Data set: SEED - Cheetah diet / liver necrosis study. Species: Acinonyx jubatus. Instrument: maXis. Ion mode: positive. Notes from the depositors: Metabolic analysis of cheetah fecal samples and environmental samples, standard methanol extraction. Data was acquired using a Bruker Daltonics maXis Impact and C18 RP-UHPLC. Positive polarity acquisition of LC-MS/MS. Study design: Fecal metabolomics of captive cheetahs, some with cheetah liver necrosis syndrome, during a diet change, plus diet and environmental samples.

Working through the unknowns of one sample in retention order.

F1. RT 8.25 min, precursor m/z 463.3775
149.096 0.102 (C10H13O+)
165.090 1.000 (C10H13O2+)
166.096 0.188
177.093 0.158
191.106 0.153 (C12H15O2+)
205.122 0.257 (C13H17O2+)
206.129 0.080
281.052 0.126
427.358 0.140 (C29H47O2+)
428.360 0.080
Result: C29H51O4+; most likely C29H50O4 as [M+H]+. No structure assigned. This scan alone may not settle the call. Estimated probability 0.75.
Possible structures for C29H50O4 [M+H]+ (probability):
- Cc1c(C)c2c(c(C)c1O)CCC(C)(CCCC(C)CCCC(C)(O)CCCC(C)(C)O)O2 (18%)
- Cc1c(C)c2c(c(C)c1O)CCC(C)(CCCC(C)CC(O)CC(C)CCCC(C)(C)O)O2 (6%)
- other (76%)

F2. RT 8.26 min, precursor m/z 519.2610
251.046 0.071
307.111 0.128
363.173 0.051 (C25H24NaO+)
519.261 1.000 (C32H36N2NaO3+ (precursor))
Result: Best ion formula, uncertain: C32H36N2NaO3+. Another ion of the same compound would help confirm this. Estimated probability 0.62.

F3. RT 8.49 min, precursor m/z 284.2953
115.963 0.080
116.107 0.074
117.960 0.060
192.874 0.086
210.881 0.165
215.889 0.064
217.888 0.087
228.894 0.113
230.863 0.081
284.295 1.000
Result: Likely inorganic or metal-containing ion. Estimated probability 0.80.

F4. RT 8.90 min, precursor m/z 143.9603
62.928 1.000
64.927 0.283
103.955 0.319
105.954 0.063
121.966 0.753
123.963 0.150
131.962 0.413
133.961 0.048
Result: Likely inorganic or metal-containing ion. Estimated probability 0.80.

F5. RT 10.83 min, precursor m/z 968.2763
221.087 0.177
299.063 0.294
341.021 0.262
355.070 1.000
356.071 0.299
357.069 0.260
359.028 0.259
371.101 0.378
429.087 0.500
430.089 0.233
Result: Likely siloxane background ion. Estimated probability 0.95.

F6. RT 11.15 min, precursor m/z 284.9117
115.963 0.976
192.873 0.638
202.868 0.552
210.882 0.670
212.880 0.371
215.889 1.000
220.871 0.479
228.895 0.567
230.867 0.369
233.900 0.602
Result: Likely inorganic or metal-containing ion. Estimated probability 0.80.
